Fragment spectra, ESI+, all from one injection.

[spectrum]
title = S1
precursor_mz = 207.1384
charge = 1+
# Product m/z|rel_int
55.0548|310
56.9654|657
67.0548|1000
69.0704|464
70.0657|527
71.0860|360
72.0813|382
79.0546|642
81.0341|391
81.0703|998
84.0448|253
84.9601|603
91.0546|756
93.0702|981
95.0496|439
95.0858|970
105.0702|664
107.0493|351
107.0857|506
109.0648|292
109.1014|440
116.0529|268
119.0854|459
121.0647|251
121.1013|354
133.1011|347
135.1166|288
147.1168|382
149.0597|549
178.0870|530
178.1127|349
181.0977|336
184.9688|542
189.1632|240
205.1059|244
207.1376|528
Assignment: Losses from the precursor: C2H4O2 to 147.1168. Low-mass fragments fit 147.1168 C11H15+, 135.1166 C10H15+, 133.1011 C10H13+, 121.1013 C9H13+, 121.0647 C8H9O+, 119.0854 C9H11+, 109.1014 C8H13+, 109.0648 C7H9O+, 107.0857 C8H11+, 107.0493 C7H7O+, 105.0702 C8H9+, 95.0858 C7H11+, 95.0496 C6H7O+, 93.0702 C7H9+, 91.0546 C7H7+, 81.0703 C6H9+, 81.0341 C5H5O+, 79.0546 C6H7+, 72.0813 C4H10N+, 71.0860 C5H11+, 70.0657 C4H8N+, 69.0704 C5H9+, 67.0548 C5H7+, 55.0548 C4H7+. Possible markers: 91.0546 (benzyl or tropylium), 70.0657 (proline immonium). RT 85 s.

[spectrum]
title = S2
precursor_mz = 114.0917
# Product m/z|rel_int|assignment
59.0497|52|C3H7O+
68.0500|125|C4H6N+
69.0342|70|C4H5O+
69.0704|107|C5H9+
70.0293|785|C3H4NO+
70.0657|1000|C4H8N+
72.0449|72|C3H6NO+
72.9376|476|
86.0717|282|
87.0445|66|
90.9481|78|
95.0242|61|
96.0083|434|
96.0447|52|
96.0811|44|C6H10N+
112.0506|43|
114.0914|389|precursor
Assignment: Ion C6H12NO+, likely [M+H]+ of C6H11NO; structure open. Confidence 0.87. RT 85 s.
Structure candidates, most likely first: 0.07 Aminocaproic acid, NCCCCCC(=O)O as [M+H-H2O]+; 0.04 2,4,5-trimethyl-2,5-dihydro-1,3-oxazole, CC1=NC(C)OC1C as [M+H]+; 0.03 2-[[(1E)-buta-1,3-dienyl]amino]ethanol, C=CC=CNCCO as [M+H]+; 0.86 none of these

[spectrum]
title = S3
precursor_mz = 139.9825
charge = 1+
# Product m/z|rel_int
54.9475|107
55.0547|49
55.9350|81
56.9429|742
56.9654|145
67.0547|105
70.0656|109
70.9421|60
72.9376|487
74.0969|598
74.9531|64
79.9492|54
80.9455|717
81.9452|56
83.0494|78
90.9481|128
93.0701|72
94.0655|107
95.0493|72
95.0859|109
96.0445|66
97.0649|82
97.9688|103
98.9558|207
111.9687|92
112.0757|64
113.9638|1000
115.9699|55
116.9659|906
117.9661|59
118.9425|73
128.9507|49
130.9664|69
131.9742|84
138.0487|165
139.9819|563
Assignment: Reads as inorganic or metal-containing ion. Confidence 0.80. RT 86 s.

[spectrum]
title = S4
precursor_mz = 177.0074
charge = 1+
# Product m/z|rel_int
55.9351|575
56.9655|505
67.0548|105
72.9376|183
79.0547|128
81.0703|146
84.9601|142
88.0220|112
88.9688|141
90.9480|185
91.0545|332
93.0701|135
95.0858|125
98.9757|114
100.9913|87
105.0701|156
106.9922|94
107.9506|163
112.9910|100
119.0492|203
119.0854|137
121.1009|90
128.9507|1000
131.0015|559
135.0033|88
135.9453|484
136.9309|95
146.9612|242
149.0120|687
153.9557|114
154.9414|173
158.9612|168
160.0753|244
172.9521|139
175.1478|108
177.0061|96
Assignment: Likely iron adduct ion: FeC2H9N4O2+. Confidence 0.94. RT 86 s.

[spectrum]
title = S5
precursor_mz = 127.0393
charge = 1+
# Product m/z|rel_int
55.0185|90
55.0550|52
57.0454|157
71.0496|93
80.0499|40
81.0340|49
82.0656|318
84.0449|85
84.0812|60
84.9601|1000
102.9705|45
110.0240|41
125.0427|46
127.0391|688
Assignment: Tentative composition C6H7O3+. Another ion of the same compound would help confirm this. Much of the strong signal is not assigned to this ion. RT 87 s.

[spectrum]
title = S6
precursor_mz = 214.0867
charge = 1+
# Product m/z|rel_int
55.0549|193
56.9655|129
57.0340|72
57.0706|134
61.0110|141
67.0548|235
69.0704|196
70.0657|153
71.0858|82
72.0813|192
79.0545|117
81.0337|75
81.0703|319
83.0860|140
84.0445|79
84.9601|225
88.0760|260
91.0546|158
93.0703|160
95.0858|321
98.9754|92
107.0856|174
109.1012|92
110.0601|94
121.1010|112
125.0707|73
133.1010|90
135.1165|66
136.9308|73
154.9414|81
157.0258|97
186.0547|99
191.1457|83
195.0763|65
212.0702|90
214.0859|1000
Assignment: Losses from the precursor: C2H4 to 186.0547. Ranked ion formulas (unconfirmed): C13H12NO2+ (64% of fragment height). Under C13H12NO2+: assigned ions: 186.0547 C11H8NO2+, 110.0601 C6H8NO+, 93.0703 C7H9+, 91.0546 C7H7+, 84.0445 C4H6NO+, 81.0337 C5H5O+, 79.0545 C6H7+, 67.0548 C5H7+, 57.0340 C3H5O+, 55.0549 C4H7+. RT 87 s.

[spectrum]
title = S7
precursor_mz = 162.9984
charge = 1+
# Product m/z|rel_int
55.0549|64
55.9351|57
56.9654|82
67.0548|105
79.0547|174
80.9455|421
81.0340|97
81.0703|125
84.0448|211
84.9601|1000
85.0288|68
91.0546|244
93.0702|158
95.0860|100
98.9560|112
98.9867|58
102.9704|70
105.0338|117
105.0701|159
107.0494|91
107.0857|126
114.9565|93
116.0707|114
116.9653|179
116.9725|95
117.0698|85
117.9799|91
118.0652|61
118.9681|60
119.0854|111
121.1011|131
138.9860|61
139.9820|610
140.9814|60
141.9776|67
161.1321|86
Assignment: Reads as inorganic or metal-containing ion. A better scan would help confirm this. Confidence 0.78. RT 88 s.

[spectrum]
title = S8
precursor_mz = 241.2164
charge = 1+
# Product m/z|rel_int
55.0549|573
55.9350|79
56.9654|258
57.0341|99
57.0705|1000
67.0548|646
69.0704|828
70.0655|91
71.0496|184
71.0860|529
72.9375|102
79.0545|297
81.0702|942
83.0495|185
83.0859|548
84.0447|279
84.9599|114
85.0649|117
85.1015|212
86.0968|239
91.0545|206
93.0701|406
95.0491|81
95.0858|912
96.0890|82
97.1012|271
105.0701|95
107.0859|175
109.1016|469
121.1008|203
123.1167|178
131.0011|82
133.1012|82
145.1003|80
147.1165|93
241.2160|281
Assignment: Low-mass fragments fit 123.1167 C9H15+, 109.1016 C8H13+, 97.1012 C7H13+, 95.0858 C7H11+, 85.1015 C6H13+, 85.0649 C5H9O+, 83.0859 C6H11+, 83.0495 C5H7O+, 81.0702 C6H9+, 71.0860 C5H11+, 71.0496 C4H7O+, 69.0704 C5H9+, 67.0548 C5H7+, 57.0341 C3H5O+, 55.0549 C4H7+. RT 88 s.

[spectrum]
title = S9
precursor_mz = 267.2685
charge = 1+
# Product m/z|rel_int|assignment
55.0549|339|C4H7+
56.9654|50|
57.0706|568|C4H9+
67.0548|471|C5H7+
69.0704|401|C5H9+
71.0497|47|C4H7O+
71.0860|319|C5H11+
79.0548|176|C6H7+
81.0703|737|C6H9+
83.0859|394|C6H11+
84.9601|99|
85.0652|44|C5H9O+
85.1015|147|C6H13+
91.0546|53|
93.0703|180|C7H9+
95.0858|598|C7H11+
96.0896|48|
97.0649|87|C6H9O+
97.1015|279|C7H13+
99.0805|52|C6H11O+
105.0702|52|
107.0857|125|C8H11+
109.1014|318|C8H13+
111.1169|84|C8H15+
119.0852|41|
121.1012|143|C9H13+
123.1168|115|C9H15+
135.1169|112|C10H15+
136.0617|1000|
137.1322|48|C10H17+
220.9053|40|
248.2459|44|
251.2007|45|
265.2521|125|
Assignment: The ion is C18H35O+. Confidence 1.00. RT 88 s.

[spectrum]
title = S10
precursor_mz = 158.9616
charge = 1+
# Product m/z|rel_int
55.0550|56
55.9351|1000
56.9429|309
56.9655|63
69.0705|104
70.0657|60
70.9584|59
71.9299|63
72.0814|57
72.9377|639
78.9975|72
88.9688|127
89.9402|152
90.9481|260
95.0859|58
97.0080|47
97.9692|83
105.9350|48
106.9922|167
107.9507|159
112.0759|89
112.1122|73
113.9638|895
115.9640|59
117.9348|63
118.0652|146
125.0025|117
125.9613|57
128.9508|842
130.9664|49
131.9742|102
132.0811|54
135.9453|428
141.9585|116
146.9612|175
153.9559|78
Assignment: Reads as inorganic or metal-containing ion. Confidence 0.80. RT 89 s.

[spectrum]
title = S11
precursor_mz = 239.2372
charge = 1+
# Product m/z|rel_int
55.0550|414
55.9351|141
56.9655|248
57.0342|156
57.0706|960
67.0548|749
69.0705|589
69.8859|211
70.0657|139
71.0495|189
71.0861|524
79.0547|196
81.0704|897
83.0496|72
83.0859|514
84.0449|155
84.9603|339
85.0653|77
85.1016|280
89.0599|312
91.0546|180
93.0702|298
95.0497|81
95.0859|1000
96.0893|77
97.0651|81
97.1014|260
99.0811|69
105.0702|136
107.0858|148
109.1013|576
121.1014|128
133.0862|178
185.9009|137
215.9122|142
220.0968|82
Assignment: Low-mass fragments fit 109.1013 C8H13+, 99.0811 C6H11O+, 97.1014 C7H13+, 97.0651 C6H9O+, 95.0859 C7H11+, 85.1016 C6H13+, 85.0653 C5H9O+, 83.0859 C6H11+, 83.0496 C5H7O+, 81.0704 C6H9+, 71.0861 C5H11+, 71.0495 C4H7O+, 69.0705 C5H9+, 67.0548 C5H7+. RT 89 s.

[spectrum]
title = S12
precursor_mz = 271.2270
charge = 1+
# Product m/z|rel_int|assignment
55.0550|646|C4H7+
56.9654|213|
57.0341|84|C3H5O+
57.0706|1000|C4H9+
67.0549|555|C5H7+
69.0704|803|C5H9+
71.0860|482|C5H11+
79.0546|264|C6H7+
81.0704|806|C6H9+
83.0860|509|C6H11+
84.9600|342|
85.0655|85|C5H9O+
85.1016|222|C6H13+
91.0545|101|C7H7+
93.0703|352|C7H9+
95.0859|737|C7H11+
97.0652|78|C6H9O+
97.1015|277|C7H13+
103.0757|233|C5H11O2+
105.0700|108|C8H9+
107.0857|121|C8H11+
109.1016|429|C8H13+
111.0809|96|C7H11O+
111.1166|107|C8H15+
121.1012|218|C9H13+
123.1169|209|C9H15+
131.0849|91|C10H11+
133.1007|100|C10H13+
135.1170|111|C10H15+
145.1006|98|C11H13+
149.1320|94|C11H17+
174.9000|84|
192.9110|90|
217.1948|96|C16H25+
235.2058|108|C16H27O+
248.9008|86|
Assignment: Tentative composition C16H31O3+. Confidence 0.50. RT 89 s.

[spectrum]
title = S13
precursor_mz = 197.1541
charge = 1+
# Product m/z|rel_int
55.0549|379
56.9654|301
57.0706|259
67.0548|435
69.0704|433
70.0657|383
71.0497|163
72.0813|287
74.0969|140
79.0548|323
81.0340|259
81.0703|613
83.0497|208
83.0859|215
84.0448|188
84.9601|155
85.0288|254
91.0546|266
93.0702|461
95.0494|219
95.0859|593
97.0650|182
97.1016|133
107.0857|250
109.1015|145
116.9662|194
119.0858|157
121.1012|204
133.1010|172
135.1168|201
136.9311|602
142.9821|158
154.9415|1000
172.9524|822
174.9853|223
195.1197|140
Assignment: Low-mass fragments fit 135.1168 C10H15+, 121.1012 C9H13+, 109.1015 C8H13+, 107.0857 C8H11+, 97.1016 C7H13+, 97.0650 C6H9O+, 95.0859 C7H11+, 95.0494 C6H7O+, 93.0702 C7H9+, 85.0288 C4H5O2+, 83.0859 C6H11+, 83.0497 C5H7O+, 81.0703 C6H9+, 81.0340 C5H5O+, 79.0548 C6H7+, 74.0969 C4H12N+, 71.0497 C4H7O+, 69.0704 C5H9+, 67.0548 C5H7+. RT 90 s.

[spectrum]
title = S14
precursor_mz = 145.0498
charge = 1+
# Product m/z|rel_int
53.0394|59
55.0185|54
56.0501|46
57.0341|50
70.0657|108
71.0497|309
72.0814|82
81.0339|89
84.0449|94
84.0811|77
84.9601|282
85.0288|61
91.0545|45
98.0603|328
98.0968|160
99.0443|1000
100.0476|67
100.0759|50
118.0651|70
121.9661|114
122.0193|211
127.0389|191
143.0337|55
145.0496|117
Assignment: Losses from the precursor: H2O to 127.0389, CH2O2 to 99.0443, C2H2O3 to 71.0497. Low-mass fragments fit 127.0389 C6H7O3+, 99.0443 C5H7O2+, 85.0288 C4H5O2+, 84.0449 C4H6NO+, 81.0339 C5H5O+, 71.0497 C4H7O+, 57.0341 C3H5O+, 55.0185 C3H3O+. RT 90 s.

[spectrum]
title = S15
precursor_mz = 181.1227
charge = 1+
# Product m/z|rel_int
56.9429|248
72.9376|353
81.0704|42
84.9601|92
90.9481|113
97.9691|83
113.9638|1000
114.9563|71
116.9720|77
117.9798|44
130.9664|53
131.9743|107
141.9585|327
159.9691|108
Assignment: Tentative composition C11H17O2+. The call may need more than this one scan. Much of the strong signal is not assigned to this ion. RT 91 s.

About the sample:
MS platform: Q Exactive Plus
Method: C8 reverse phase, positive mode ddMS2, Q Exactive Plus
Run type: standard
Data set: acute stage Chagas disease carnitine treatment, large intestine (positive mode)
